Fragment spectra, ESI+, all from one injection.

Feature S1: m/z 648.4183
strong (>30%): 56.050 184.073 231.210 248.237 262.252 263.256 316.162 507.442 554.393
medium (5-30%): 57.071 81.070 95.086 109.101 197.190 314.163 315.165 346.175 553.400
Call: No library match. No formula scored well. Low-mass fragments fit 109.101 C8H13+, 95.086 C7H11+, 81.070 C6H9+, 57.071 C4H9+, 56.050 C3H6N+. Eluted at 56.6 min.

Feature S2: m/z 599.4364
strong (>30%): 59.050 [C3H7O+]
medium (5-30%): 56.050 57.034 [C3H5O+] 57.071 [C4H9+] 90.977 101.060 [C5H9O2+] 117.091 [C6H13O2+] 312.167
weak (<5%): 81.070 89.060 [C4H9O2+] 97.102 115.076 121.101 231.212 248.238 313.171 550.398 599.430
Call: Tentatively CC(O)COC(C)COC(C)COC(C)COC(C)COCC(C)OCC(C)OCC(C)OCC(C)OCC(C)O or a related isomer (C30H62O11, [M+H]+). Eluted at 56.8 min.
Possible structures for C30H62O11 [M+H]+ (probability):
  PPG (10), CC(O)COC(C)COC(C)COC(C)COC(C)COC(C)COC(C)COC(C)COC(C)COC(C)CO, p=30%
  CC(O)COC(C)COC(C)COC(C)COC(C)COCC(C)OCC(C)OCC(C)OCC(C)OCC(C)O, p=13%
  none of these, p=57%

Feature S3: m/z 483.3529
strong (>30%): 59.050 [C3H7O+]
medium (5-30%): 57.034 [C3H5O+] 57.071 [C4H9+] 81.070 [C6H9+] 89.060 [C4H9O2+] 90.977 95.086 [C7H11+] 101.060 [C5H9O2+] 117.091 [C6H13O2+] 311.258
weak (<5%): 67.055 69.071 71.086 [C5H11+] 115.075 121.101 133.086 175.133 483.356 [precursor]
Call: Likely PPG (8), CC(O)COC(C)COC(C)COC(C)COC(C)COC(C)COC(C)COC(C)CO or a close isomer (C24H50O9, [M+H]+). Eluted at 57.0 min.
Possible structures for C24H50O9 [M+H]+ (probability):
  PPG (8), CC(O)COC(C)COC(C)COC(C)COC(C)COC(C)COC(C)COC(C)CO, p=21%
  CC(O)COC(C)COC(C)COC(C)COCC(C)OCC(C)OCC(C)OCC(C)O, p=13%
  none of these, p=66%

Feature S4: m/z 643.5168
strong (>30%): 262.253 [C18H32N+] 500.483 [C34H62NO+]
medium (5-30%): 56.050 [C3H6N+] 59.050 [C3H7O+] 81.070 [C6H9+] 95.086 [C7H11+] 109.102 [C8H13+] 231.211 [C17H27+] 248.236 256.264 [C16H34NO+] 280.264 [C18H34NO+] 312.166 342.177 501.486 518.492 550.395
weak (<5%): 67.055 [C5H7+] 83.086 [C6H11+]
Call: Tentatively CCCCCCCCCC=CCCC=CC(O)C(COP(=O)(O)CCN)NC(=O)CCCCCCCCCCCCCCC or a related isomer (C36H71N2O5P, [M+H]+). Likely class: Sphingolipids. Eluted at 56.6 min.
Possible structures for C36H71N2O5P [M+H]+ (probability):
  CCCCCCCCCC=CCCC=CC(O)C(COP(=O)(O)CCN)NC(=O)CCCCCCCCCCCCCCC, p=28%
  none of these, p=72%

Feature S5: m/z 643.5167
strong (>30%): 262.253 500.482 [C34H62NO+]
medium (5-30%): 59.050 [C3H7O+] 67.055 [C5H7+] 69.070 [C5H9+] 81.070 [C6H9+] 95.086 [C7H11+] 109.102 [C8H13+] 256.264 [C16H34NO+] 280.263 312.166 501.484 518.493 [C34H64NO2+] 550.394
weak (<5%): 83.086 [C6H11+] 126.032 [C2H9NO3P+] 231.211 [C17H27+] 519.495
Call: Tentatively CCCCCCCCCC=CCCC=CC(O)C(COP(=O)(O)CCN)NC(=O)CCCCCCCCCCCCCCC or a related isomer (C36H71N2O5P, [M+H]+). Eluted at 56.8 min.
Possible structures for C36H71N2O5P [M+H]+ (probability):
  CCCCCCCCCC=CCCC=CC(O)C(COP(=O)(O)CCN)NC(=O)CCCCCCCCCCCCCCC, p=28%
  none of these, p=72%

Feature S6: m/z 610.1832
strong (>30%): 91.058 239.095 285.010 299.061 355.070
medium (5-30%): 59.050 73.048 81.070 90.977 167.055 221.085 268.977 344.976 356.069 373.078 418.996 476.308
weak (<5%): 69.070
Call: Reads as siloxane background ion. Eluted at 56.8 min.

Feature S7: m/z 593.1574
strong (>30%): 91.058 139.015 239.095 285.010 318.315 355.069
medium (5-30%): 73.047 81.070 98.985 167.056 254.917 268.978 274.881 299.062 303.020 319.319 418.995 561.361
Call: Reads as siloxane background ion. Eluted at 56.9 min.

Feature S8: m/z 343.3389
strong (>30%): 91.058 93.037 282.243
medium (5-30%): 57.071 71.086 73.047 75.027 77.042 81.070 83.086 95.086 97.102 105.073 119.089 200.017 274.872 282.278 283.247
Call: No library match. No formula scored well. Low-mass fragments fit 97.102 C7H13+, 95.086 C7H11+, 83.086 C6H11+, 81.070 C6H9+, 71.086 C5H11+. Eluted at 56.7 min.

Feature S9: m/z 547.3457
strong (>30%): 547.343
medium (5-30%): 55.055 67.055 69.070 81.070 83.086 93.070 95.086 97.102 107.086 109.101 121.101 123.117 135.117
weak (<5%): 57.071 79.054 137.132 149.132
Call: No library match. Formula candidates: C28H51O10+, score 0.12. Low-mass fragments fit 135.117 C10H15+, 123.117 C9H15+, 121.101 C9H13+, 109.101 C8H13+, 107.086 C8H11+, 97.102 C7H13+, 95.086 C7H11+, 93.070 C7H9+, 83.086 C6H11+, 81.070 C6H9+, 79.054 C6H7+, 69.070 C5H9+, 67.055 C5H7+, 55.055 C4H7+. Eluted at 56.8 min.

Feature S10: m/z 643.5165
strong (>30%): 262.253 500.482 [C34H62NO+]
medium (5-30%): 59.050 [C3H7O+] 69.070 [C5H9+] 81.070 [C6H9+] 83.086 [C6H11+] 95.086 [C7H11+] 109.102 [C8H13+] 231.210 [C17H27+] 248.237 [C17H30N+] 280.263 [C18H34NO+] 312.166 501.486 518.493 [C34H64NO2+] 550.397
weak (<5%): 56.050 [C3H6N+] 57.071 [C4H9+] 121.101 [C9H13+]
Call: Tentatively CCCCCCCCCC=CCCC=CC(O)C(COP(=O)(O)CCN)NC(=O)CCCCCCCCCCCCCCC or a related isomer (C36H71N2O5P, [M+H]+). Eluted at 56.7 min.
Possible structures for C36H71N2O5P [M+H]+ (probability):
  CCCCCCCCCC=CCCC=CC(O)C(COP(=O)(O)CCN)NC(=O)CCCCCCCCCCCCCCC, p=28%
  none of these, p=72%

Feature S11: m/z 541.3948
strong (>30%): 59.050 [C3H7O+]
medium (5-30%): 57.034 [C3H5O+] 89.060 [C4H9O2+ (*COC(C)CO)] 90.977 101.060 [C5H9O2+] 115.075 [C6H11O2+] 117.091 [C6H13O2+] 274.953 476.313
weak (<5%): 69.070 71.086 81.070 86.097 133.086 137.001 159.013 342.794 364.780
Call: [M+H]+ of C27H56O10, probably PPG (9), CC(O)COC(C)COC(C)COC(C)COC(C)COC(C)COC(C)COC(C)COC(C)CO. Eluted at 56.6 min.
Possible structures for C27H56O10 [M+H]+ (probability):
  PPG (9), CC(O)COC(C)COC(C)COC(C)COC(C)COC(C)COC(C)COC(C)COC(C)CO, p=71%
  none of these, p=29%

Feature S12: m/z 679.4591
strong (>30%): 679.460 [precursor]
weak (<5%): 59.050 [C3H7O+] 71.086 [C5H11+] 90.977 121.101 [C9H13+] 290.138 338.390 413.102 458.335 554.455
Call: Tentative composition C33H68NaO12+. This ion alone may not settle the call. Eluted at 56.7 min.

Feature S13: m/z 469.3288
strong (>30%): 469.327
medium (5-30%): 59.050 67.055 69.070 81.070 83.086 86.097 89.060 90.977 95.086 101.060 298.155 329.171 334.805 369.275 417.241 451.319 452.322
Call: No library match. No formula scored well. Neutral losses: H2O to 451.319. Low-mass fragments fit 101.060 C5H9O2+, 95.086 C7H11+, 89.060 C4H9O2+, 86.097 C5H12N+, 83.086 C6H11+, 81.070 C6H9+, 69.070 C5H9+, 67.055 C5H7+. Commonly read as 89.060 (polyethylene glycol unit), though other structures fit. Eluted at 56.5 min.

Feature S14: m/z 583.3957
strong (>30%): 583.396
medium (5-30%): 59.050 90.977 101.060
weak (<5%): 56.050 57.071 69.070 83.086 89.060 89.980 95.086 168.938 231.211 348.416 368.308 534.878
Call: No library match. Formula candidates: C29H60O9P+, score 0.24. Low-mass fragments fit 101.060 C5H9O2+, 95.086 C7H11+, 89.060 C4H9O2+, 83.086 C6H11+, 69.070 C5H9+, 57.071 C4H9+. Eluted at 56.7 min.

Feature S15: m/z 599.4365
strong (>30%): 59.050 [C3H7O+]
medium (5-30%): 57.034 [C3H5O+] 71.086 [C5H11+] 81.070 [C6H9+] 89.060 [C4H9O2+] 90.977 101.060 [C5H9O2+] 117.092 [C6H13O2+] 231.209 248.236 262.252 312.166 550.400 599.442 [precursor]
weak (<5%): 56.050 95.086 [C7H11+] 314.164 476.312
Call: Tentatively CC(O)COC(C)COC(C)COC(C)COC(C)COCC(C)OCC(C)OCC(C)OCC(C)OCC(C)O or a related isomer (C30H62O11, [M+H]+). Likely class: Organooxygen compounds. Eluted at 56.7 min.
Possible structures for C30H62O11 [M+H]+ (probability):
  PPG (10), CC(O)COC(C)COC(C)COC(C)COC(C)COC(C)COC(C)COC(C)COC(C)COC(C)CO, p=30%
  CC(O)COC(C)COC(C)COC(C)COC(C)COCC(C)OCC(C)OCC(C)OCC(C)OCC(C)O, p=13%
  none of these, p=57%

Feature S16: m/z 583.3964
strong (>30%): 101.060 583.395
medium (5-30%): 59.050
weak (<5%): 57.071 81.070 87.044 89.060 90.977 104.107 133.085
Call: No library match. No formula scored well. Low-mass fragments fit 104.107 C5H14NO+, 101.060 C5H9O2+, 89.060 C4H9O2+, 81.070 C6H9+, 59.050 C3H7O+, 57.071 C4H9+. Eluted at 56.9 min.

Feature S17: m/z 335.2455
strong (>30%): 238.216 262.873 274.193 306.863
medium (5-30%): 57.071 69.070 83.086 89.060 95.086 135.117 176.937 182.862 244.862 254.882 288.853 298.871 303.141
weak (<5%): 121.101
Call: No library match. No formula scored well. Low-mass fragments fit 135.117 C10H15+, 95.086 C7H11+, 89.060 C4H9O2+, 83.086 C6H11+, 69.070 C5H9+. Eluted at 56.8 min.

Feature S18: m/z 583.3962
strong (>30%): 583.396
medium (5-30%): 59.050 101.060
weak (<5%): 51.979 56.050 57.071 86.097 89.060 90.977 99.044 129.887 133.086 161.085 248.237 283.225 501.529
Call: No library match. Formula candidates: C31H55N2O8+, score 0.09. Low-mass fragments fit 133.086 C6H13O3+, 101.060 C5H9O2+, 99.044 C5H7O2+, 89.060 C4H9O2+, 86.097 C5H12N+, 59.050 C3H7O+, 57.071 C4H9+, 56.050 C3H6N+. Eluted at 56.8 min.

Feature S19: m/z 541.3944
strong (>30%): 59.050 [C3H7O+]
medium (5-30%): 57.034 [C3H5O+] 86.097 89.060 [C4H9O2+ (*COC(C)CO)] 90.977 101.060 [C5H9O2+] 117.091 [C6H13O2+] 368.776 476.316
weak (<5%): 69.071 71.086 81.070 95.086 274.954 311.188 342.798 362.785 366.776
Call: [M+H]+ of C27H56O10, probably PPG (9), CC(O)COC(C)COC(C)COC(C)COC(C)COC(C)COC(C)COC(C)COC(C)CO. Eluted at 56.8 min.
Possible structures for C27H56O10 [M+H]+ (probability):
  PPG (9), CC(O)COC(C)COC(C)COC(C)COC(C)COC(C)COC(C)COC(C)COC(C)CO, p=71%
  none of these, p=29%

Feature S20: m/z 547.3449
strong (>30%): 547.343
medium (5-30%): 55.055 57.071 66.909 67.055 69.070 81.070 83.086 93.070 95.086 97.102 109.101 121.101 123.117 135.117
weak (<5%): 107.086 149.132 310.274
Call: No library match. No formula scored well. Low-mass fragments fit 135.117 C10H15+, 123.117 C9H15+, 121.101 C9H13+, 109.101 C8H13+, 107.086 C8H11+, 97.102 C7H13+, 95.086 C7H11+, 93.070 C7H9+, 83.086 C6H11+, 81.070 C6H9+, 69.070 C5H9+, 67.055 C5H7+, 57.071 C4H9+. Eluted at 56.6 min.

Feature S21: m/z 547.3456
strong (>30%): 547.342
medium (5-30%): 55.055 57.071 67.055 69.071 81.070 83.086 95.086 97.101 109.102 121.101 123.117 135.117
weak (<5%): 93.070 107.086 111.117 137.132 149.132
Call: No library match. Formula candidates: C28H51O10+, score 0.13. Low-mass fragments fit 149.132 C11H17+, 135.117 C10H15+, 123.117 C9H15+, 121.101 C9H13+, 111.117 C8H15+, 109.102 C8H13+, 107.086 C8H11+, 97.101 C7H13+, 95.086 C7H11+, 93.070 C7H9+, 83.086 C6H11+, 81.070 C6H9+, 69.071 C5H9+, 67.055 C5H7+, 55.055 C4H7+. Eluted at 56.9 min.

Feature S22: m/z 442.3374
strong (>30%): 59.050 [C3H7O+] 117.091 [C6H13O2+]
medium (5-30%): 57.034 [C3H5O+] 57.071 [C4H9+] 69.070 [C5H9+] 81.070 [C6H9+] 90.977 115.075 [C6H11O2+] 139.016 175.133 [C9H19O3+] 235.169
weak (<5%): 86.097 95.086 [C7H11+] 101.060 109.101 [C8H13+] 121.102 [C9H13+] 236.173 343.172
Call: Likely PPG (7), CC(O)COC(C)COC(C)COC(C)COC(C)COC(C)COC(C)CO or a close isomer (C21H44O8, [M+NH4]+). Eluted at 57.0 min.
Possible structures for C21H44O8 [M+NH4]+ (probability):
  PPG (7), CC(O)COC(C)COC(C)COC(C)COC(C)COC(C)COC(C)CO, p=33%
  CC(O)COCC(C)OCC(C)OCC(C)OCC(C)OCC(C)OCC(C)O, p=6%
  none of these, p=61%

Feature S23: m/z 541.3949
strong (>30%): 59.050 [C3H7O+]
medium (5-30%): 57.034 [C3H5O+] 89.060 [C4H9O2+] 90.977 101.060 [C5H9O2+] 117.091 [C6H13O2+]
weak (<5%): 71.086 85.102 87.044 115.076 133.086 149.023 274.953 340.799 342.797 355.138 364.780 523.000
Call: Likely PPG (9), CC(O)COC(C)COC(C)COC(C)COC(C)COC(C)COC(C)COC(C)COC(C)CO or a close isomer (C27H56O10, [M+H]+). Eluted at 57.0 min.
Possible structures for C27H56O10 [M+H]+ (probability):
  PPG (9), CC(O)COC(C)COC(C)COC(C)COC(C)COC(C)COC(C)COC(C)COC(C)CO, p=36%
  none of these, p=64%

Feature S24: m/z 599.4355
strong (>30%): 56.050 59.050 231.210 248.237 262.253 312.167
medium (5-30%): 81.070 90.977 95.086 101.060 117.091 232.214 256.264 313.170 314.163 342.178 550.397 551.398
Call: Likely formula C30H62O11 ([M+H]+, ion C30H63O11+). Some main peaks are unassigned, so the spectrum may be mixed. Eluted at 56.6 min.

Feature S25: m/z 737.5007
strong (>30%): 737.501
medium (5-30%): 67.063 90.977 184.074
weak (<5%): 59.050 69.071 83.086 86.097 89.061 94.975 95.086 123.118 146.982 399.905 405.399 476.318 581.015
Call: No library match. No formula scored well. Low-mass fragments fit 123.118 C9H15+, 95.086 C7H11+, 86.097 C5H12N+, 83.086 C6H11+, 69.071 C5H9+. Eluted at 56.7 min.

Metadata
Source: Bathymodiolus azoricus
Instrument: Q Exactive
Preparation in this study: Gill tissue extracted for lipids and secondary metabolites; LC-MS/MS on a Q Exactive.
Material: gill tissue
Project: Bathymodiolus comp
Repository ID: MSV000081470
